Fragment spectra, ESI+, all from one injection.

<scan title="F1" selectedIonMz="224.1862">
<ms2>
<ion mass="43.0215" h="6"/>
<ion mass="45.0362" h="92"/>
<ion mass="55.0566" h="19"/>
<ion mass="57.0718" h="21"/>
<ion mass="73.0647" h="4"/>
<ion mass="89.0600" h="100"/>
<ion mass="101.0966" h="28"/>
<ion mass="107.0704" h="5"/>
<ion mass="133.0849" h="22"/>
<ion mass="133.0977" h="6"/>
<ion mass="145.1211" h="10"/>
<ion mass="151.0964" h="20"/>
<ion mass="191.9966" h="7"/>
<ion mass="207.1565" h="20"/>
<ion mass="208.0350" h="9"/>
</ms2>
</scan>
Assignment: Fragments: 151.0964 C6H15O4+, 145.1211 C8H17O2+, 101.0966 C6H13O+, 89.0600 C4H9O2+. Likely Triethylene glycol monobutyl ether, CCCCOCCOCCOCCO (C10H22O4, [M+NH4]+). Retention 3.7 min.

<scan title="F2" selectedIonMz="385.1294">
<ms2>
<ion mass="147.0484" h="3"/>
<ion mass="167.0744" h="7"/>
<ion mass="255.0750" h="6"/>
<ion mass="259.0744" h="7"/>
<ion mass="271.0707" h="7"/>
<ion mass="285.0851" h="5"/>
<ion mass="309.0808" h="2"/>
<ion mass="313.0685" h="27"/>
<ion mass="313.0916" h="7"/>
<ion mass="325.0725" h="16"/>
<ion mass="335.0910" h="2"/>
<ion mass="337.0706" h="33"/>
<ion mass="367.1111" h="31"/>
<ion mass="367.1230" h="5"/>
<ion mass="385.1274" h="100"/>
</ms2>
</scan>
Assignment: Fragment formulas: 337.0706 C19H13O6+, 335.0910 C20H15O5+, 325.0725 C18H13O6+, 313.0685 C17H13O6+, 259.0744 C18H11O2+. Ion C21H21O7+, likely [M+H]+ of C21H20O7; structure open. Retention 3.7 min.
Ranked candidates for C21H20O7 [M+H]+: dihydrofuro-7-O-methylluteone, COc1cc2occ(-c3ccc(O)cc3O)c(=O)c2c2c1CC(C(C)(C)O)O2 0.34; COc1cc(-c2coc3cc(O)cc(O)c3c2=O)cc2c1OC(C(C)(C)O)C2 0.05; something else 0.61

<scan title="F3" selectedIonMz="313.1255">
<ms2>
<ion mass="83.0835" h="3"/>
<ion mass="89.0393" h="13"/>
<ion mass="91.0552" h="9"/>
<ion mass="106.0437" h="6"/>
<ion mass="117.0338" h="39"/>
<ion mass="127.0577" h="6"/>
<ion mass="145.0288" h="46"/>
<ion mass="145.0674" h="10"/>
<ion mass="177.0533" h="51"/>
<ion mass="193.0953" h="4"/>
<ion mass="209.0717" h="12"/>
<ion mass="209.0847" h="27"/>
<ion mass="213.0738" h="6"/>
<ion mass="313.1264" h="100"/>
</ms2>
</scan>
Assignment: Main product ions: 145.0288 C9H5O2+, 117.0338 C8H5O+. Ion formula probably C13H22NaO7+. Retention 3.6 min.
Ranked candidates for C13H22O7 [M+Na]+: COC(=O)CC(C)OC(=O)CC(C)OC(=O)CC(C)O 0.45; something else 0.55

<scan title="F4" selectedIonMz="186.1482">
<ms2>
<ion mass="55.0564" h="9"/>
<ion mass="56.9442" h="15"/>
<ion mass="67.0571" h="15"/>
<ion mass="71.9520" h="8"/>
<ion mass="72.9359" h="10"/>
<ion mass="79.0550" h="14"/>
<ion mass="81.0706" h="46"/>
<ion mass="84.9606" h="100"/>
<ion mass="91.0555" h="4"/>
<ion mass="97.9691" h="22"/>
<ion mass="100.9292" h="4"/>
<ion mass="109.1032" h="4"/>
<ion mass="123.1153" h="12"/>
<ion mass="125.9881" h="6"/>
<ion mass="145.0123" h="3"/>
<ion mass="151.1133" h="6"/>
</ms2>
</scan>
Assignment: Ion formula probably C10H20NO2+. A better scan would help confirm this. Some main peaks are unassigned, so the spectrum may be mixed. Retention 3.4 min.

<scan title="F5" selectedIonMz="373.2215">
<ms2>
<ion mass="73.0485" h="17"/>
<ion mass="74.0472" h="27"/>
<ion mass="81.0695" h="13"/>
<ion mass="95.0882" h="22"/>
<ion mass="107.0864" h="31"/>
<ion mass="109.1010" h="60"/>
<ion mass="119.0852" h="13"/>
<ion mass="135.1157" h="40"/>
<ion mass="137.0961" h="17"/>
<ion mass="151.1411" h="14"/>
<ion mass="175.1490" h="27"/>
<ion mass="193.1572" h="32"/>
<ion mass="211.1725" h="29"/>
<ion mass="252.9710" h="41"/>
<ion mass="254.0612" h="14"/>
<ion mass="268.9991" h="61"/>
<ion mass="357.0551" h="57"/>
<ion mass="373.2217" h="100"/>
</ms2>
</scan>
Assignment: Neutral losses: C6H12O6 to 193.1572. Assigned ions: 193.1572 C13H21O+, 175.1490 C13H19+, 137.0961 C9H13O+, 135.1157 C10H15+, 109.1010 C8H13+, 107.0864 C8H11+. Ion C19H33O7+, likely [M+H]+ of C19H32O7; structure open. Retention 3.4 min.

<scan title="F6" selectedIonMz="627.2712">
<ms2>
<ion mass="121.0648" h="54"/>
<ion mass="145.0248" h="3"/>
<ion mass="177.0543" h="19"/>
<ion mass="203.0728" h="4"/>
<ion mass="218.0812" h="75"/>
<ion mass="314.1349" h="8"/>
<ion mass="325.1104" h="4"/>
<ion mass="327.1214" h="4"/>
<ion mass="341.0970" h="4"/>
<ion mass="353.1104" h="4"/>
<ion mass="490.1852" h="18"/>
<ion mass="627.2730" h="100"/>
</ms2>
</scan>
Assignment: Composition C36H39N2O8+; not identified further. A better scan would help confirm this. Retention 3.8 min.
Ranked candidates for C18H19NO4 [2M+H]+: feruloyltyramine, COc1cc(C=CC(=O)NCCc2ccc(O)cc2)ccc1O 0.30; something else 0.70

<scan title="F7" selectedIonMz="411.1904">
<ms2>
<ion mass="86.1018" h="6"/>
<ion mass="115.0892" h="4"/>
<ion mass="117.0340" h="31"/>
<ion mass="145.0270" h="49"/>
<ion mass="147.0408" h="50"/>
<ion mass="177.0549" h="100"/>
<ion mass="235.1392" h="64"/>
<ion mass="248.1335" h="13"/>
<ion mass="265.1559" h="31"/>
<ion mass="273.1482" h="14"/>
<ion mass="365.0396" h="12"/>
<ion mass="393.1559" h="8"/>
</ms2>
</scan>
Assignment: Assigned ions: 273.1482 C17H21O3+, 265.1559 C14H21N2O3+, 177.0549 C10H9O3+, 147.0408 C4H7N2O4+, 117.0340 C8H5O+. Likely COc1cc(C=CC(=O)NCCCCNC(=O)C=Cc2ccc(O)cc2)ccc1O (C23H26N2O5, [M+H]+). Class: Cinnamic acids and derivatives. Retention 3.4 min.
Ranked candidates for C23H26N2O5 [M+H]+: COc1cc(C=CC(=O)NCCCCNC(=O)C=Cc2ccc(O)cc2)ccc1O 0.72; Coumaroyl feruloylputrescine, COc1cc(C=CC(=O)N(CCCCN)C(=O)C=Cc2ccc(O)cc2)ccc1O 0.04; something else 0.24

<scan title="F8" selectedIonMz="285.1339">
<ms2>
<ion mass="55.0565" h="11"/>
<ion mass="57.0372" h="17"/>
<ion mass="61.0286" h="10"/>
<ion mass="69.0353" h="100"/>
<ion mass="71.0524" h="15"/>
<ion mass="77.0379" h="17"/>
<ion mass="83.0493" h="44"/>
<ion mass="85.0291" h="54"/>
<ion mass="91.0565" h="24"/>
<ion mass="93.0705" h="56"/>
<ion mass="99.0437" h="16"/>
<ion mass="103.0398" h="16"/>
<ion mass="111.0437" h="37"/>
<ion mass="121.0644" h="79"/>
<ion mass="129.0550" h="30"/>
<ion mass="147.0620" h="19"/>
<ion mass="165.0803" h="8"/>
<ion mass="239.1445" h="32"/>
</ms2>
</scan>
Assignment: Assigned ions: 121.0644 C8H9O+, 93.0705 C7H9+. Ion C14H21O6+, likely [M+H]+ of C14H20O6; structure open. Retention 2.9 min.
Ranked candidates for C14H20O6 [M+H]+: Cc1ccc(C2OCC(O)C(C(O)C(O)CO)O2)cc1 0.11; Cc1ccc(C2OC(CO)C(O)C(C(O)CO)O2)cc1 0.09; OCC(O)C1OCc2ccccc2COC1C(O)CO 0.06; something else 0.74

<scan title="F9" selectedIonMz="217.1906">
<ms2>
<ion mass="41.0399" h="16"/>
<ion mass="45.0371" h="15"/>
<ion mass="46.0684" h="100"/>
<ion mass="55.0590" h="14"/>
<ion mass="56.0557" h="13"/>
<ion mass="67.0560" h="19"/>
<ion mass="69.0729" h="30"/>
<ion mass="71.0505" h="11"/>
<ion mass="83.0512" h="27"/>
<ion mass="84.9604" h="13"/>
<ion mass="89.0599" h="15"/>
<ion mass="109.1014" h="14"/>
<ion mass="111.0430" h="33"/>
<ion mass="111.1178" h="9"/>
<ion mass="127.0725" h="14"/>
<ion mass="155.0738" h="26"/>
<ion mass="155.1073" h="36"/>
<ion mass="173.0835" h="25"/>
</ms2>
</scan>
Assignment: Peaks explained: 111.0430 C6H7O2+, 109.1014 C8H13+, 71.0505 C4H7O+, 41.0399 C3H5+. Ion formula probably C11H25N2O2+. Some main peaks are unassigned, so the spectrum may be mixed. Retention 2.8 min.

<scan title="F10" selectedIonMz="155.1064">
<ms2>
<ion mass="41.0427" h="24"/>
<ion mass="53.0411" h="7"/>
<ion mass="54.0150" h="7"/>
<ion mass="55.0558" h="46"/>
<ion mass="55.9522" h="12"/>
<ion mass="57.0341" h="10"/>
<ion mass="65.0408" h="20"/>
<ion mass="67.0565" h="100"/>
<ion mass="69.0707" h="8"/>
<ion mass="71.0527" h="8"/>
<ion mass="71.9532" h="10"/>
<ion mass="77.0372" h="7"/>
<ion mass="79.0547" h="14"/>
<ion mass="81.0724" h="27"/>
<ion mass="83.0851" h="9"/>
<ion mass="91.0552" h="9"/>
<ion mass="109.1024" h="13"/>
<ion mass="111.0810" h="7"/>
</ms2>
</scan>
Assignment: Composition C9H15O2+; not identified further. A better scan would help confirm this. Some main peaks are unassigned, so the spectrum may be mixed. Retention 2.7 min.

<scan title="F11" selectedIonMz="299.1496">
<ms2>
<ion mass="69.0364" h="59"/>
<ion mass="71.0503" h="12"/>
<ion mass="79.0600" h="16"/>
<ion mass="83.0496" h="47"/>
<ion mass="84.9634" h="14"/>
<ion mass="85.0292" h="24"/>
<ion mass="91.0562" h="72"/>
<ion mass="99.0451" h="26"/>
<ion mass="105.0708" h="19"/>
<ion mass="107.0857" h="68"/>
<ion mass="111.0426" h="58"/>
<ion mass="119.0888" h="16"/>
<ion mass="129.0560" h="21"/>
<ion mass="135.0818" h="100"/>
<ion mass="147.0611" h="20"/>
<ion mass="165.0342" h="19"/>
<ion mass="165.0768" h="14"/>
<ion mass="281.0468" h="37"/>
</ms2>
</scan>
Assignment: Composition C15H23O6+; not identified further. A better scan would help confirm this. Retention 3.4 min.

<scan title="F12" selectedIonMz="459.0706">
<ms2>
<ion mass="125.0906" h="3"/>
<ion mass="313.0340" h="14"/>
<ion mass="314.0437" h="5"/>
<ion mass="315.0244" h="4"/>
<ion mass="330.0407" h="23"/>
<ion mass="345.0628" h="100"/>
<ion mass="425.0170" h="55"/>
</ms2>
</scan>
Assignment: Ion formula probably C17H19N2O11S+. Another ion of the same compound would help confirm this. Retention 3.7 min.

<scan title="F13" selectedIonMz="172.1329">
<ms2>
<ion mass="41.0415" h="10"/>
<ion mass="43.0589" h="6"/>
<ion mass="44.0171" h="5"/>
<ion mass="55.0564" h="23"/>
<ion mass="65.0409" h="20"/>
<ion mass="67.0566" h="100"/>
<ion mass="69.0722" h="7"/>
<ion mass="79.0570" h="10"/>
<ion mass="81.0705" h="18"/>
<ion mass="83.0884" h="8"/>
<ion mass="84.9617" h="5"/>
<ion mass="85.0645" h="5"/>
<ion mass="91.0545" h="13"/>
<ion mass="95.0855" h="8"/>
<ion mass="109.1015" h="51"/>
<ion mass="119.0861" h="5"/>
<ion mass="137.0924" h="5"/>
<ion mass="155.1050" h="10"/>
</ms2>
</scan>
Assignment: Neutral losses: C3H9NO2 to 81.0705. Composition C9H18NO2+; not identified further. A better scan would help confirm this. Some main peaks are unassigned, so the spectrum may be mixed. Retention 2.8 min.

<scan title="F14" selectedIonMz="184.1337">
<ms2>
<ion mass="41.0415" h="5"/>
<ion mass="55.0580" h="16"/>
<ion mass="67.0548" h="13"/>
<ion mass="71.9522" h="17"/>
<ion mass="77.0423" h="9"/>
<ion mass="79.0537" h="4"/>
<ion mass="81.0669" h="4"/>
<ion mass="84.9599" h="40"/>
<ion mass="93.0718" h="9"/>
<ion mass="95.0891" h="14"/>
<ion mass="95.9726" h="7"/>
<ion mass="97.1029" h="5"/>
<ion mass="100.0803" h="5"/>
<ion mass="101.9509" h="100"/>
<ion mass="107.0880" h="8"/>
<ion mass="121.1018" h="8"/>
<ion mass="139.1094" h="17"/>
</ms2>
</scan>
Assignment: Composition C10H18NO2+; not identified further. Another ion of the same compound would help confirm this. Some main peaks are unassigned, so the spectrum may be mixed. Retention 3.3 min.

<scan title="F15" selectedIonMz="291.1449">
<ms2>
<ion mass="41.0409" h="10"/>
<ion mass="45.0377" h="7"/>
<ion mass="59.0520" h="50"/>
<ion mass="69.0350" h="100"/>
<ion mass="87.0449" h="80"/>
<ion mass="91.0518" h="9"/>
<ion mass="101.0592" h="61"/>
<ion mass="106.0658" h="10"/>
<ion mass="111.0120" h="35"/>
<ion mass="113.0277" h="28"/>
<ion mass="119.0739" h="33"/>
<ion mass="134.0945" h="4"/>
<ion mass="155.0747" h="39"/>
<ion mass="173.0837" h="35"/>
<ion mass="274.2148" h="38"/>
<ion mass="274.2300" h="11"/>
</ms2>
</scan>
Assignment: Main product ions: 101.0592 C5H9O2+, 87.0449 C4H7O2+, 69.0350 C4H5O+. Tentatively COC(=O)CC(C)OC(=O)CC(C)OC(=O)CC(C)O or a related isomer (C13H22O7, [M+H]+). Retention 3.6 min.

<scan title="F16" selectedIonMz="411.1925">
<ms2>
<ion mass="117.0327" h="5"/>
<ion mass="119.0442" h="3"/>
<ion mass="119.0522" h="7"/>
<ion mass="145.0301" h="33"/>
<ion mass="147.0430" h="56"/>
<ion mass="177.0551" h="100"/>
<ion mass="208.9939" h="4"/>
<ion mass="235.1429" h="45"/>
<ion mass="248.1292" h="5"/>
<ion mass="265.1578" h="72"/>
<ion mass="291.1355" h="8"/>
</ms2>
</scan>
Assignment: Fragments: 235.1429 C13H19N2O2+, 177.0551 C10H9O3+, 147.0430 C9H7O2+. Likely COc1cc(C=CC(=O)NCCCCNC(=O)C=Cc2ccc(O)cc2)ccc1O (C23H26N2O5, [M+H]+). Class: Cinnamic acids and derivatives. Retention 3.5 min.
Ranked candidates for C23H26N2O5 [M+H]+: COc1cc(C=CC(=O)NCCCCNC(=O)C=Cc2ccc(O)cc2)ccc1O 0.73; Coumaroyl feruloylputrescine, COc1cc(C=CC(=O)N(CCCCN)C(=O)C=Cc2ccc(O)cc2)ccc1O 0.04; something else 0.23

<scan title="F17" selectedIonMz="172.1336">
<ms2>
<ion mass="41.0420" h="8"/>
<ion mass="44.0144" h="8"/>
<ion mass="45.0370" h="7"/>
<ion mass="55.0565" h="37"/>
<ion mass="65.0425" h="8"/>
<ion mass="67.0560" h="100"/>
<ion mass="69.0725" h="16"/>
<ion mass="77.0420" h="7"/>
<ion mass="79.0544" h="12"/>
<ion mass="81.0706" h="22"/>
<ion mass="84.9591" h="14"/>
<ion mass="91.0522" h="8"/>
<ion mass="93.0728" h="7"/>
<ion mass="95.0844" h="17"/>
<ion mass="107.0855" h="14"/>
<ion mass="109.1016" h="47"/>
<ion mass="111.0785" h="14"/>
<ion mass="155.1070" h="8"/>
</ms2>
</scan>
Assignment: Neutral losses: C3H9NO2 to 81.0706. Composition C9H18NO2+; not identified further. A better scan would help confirm this. Some main peaks are unassigned, so the spectrum may be mixed. Retention 2.7 min.

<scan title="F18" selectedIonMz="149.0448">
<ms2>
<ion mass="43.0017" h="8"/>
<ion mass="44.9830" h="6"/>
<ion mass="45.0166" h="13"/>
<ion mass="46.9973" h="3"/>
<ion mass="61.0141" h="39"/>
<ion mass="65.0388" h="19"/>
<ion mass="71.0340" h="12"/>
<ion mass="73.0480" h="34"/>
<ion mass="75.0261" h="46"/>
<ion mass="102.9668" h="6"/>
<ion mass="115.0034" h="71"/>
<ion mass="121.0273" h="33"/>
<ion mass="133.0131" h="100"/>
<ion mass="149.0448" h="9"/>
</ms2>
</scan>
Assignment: Fragments: 133.0131 C4H5O5+, 115.0034 C4H3O4+. Ion formula probably C5H9O5+. Retention 3.5 min.

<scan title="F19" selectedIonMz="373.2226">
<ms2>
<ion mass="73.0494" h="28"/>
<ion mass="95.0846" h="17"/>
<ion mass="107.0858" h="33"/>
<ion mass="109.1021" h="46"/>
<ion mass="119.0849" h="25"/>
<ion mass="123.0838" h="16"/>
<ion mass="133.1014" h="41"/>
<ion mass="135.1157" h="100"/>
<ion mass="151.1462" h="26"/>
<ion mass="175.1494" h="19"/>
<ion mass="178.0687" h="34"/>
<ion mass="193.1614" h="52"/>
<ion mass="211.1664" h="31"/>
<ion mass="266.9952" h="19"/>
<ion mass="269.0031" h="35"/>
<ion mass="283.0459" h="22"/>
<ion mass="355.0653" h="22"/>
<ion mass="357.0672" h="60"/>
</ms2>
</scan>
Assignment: Neutral losses: C6H12O6 to 193.1614. Low-mass fragments fit 109.1021 C8H13+, 107.0858 C8H11+. No confident formula. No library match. Retention 3.5 min.

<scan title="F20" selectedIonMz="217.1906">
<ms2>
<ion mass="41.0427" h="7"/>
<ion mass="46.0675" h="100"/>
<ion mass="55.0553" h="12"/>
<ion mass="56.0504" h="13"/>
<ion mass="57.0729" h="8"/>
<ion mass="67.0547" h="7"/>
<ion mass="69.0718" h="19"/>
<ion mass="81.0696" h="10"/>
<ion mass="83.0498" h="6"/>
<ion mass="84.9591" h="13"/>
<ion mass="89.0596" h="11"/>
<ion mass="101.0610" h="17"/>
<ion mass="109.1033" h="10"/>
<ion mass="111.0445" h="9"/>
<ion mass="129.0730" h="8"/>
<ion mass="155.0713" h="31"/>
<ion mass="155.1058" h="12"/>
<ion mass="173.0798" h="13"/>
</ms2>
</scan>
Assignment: Low-mass fragments fit 101.0610 C5H9O2+, 89.0596 C4H9O2+, 56.0504 C3H6N+, 55.0553 C4H7+. No confident formula. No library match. Retention 2.8 min.

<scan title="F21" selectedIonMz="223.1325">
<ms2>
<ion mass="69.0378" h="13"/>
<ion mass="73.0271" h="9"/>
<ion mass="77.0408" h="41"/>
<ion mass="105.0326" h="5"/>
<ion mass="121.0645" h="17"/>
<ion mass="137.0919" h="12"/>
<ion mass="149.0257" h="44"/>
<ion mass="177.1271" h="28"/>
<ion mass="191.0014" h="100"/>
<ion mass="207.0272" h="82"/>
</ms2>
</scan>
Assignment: Neutral losses: CH2O2 to 177.1271. Composition C13H19O3+; not identified further. Possibly formed in the source. Some main peaks are unassigned, so the spectrum may be mixed. Retention 3.0 min.

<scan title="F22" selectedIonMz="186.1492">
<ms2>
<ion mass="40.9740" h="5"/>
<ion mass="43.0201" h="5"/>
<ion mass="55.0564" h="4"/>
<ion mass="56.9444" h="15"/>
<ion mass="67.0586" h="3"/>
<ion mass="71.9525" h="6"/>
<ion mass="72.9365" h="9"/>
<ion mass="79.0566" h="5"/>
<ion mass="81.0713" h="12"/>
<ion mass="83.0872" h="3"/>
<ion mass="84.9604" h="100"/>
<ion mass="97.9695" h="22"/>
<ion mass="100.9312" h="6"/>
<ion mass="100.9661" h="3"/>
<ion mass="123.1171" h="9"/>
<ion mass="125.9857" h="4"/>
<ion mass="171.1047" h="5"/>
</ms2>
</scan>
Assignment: Low-mass fragments fit 123.1171 C9H15+, 81.0713 C6H9+. No confident formula. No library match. Retention 3.0 min.

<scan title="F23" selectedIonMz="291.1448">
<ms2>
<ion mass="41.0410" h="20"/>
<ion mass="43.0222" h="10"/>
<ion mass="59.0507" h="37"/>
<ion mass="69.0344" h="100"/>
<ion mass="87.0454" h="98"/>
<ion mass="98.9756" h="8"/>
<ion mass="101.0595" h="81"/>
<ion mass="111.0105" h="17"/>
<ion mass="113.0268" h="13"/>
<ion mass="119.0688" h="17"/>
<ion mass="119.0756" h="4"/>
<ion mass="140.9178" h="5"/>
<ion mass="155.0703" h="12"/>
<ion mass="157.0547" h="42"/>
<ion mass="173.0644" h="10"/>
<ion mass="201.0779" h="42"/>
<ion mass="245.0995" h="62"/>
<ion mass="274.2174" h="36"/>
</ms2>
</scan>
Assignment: Main product ions: 201.0779 C9H13O5+, 101.0595 C5H9O2+, 87.0454 C4H7O2+, 69.0344 C4H5O+. Tentatively COC(=O)CC(C)OC(=O)CC(C)OC(=O)CC(C)O or a related isomer (C13H22O7, [M+H]+). Retention 3.6 min.
Ranked candidates for C13H22O7 [M+H]+: COC(=O)CC(C)OC(=O)CC(C)OC(=O)CC(C)O 0.34; something else 0.66

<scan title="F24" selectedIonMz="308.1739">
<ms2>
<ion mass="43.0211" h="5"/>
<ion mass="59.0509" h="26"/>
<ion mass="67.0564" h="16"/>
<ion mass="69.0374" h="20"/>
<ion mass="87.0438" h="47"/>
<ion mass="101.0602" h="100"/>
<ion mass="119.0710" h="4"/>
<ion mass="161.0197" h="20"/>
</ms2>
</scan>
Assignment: Ion C13H26NO7+, likely [M+NH4]+ of C13H22O7; structure open. Class: Carboxylic acids and derivatives. A better scan would help confirm this. Retention 3.6 min.
Ranked candidates for C13H22O7 [M+NH4]+: COC(=O)CC(C)OC(=O)CC(C)OC(=O)CC(C)O 0.41; something else 0.59

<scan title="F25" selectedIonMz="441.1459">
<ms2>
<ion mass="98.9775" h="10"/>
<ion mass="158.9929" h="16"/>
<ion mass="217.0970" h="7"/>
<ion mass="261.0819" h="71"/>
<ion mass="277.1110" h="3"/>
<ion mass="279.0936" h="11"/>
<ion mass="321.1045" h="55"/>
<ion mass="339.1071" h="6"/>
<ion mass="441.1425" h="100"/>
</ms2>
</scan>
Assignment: Neutral losses: C6H10O5 to 279.0936, C6H12O6 to 261.0819. No confident formula. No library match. Retention 3.0 min.

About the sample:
Source given for the study: unidentified soil organisms
MS platform: TripleTOF 5600
Material: soil
Method: positive mode, TripleTOF 5600
Title: Nitrogen deposition soil samples
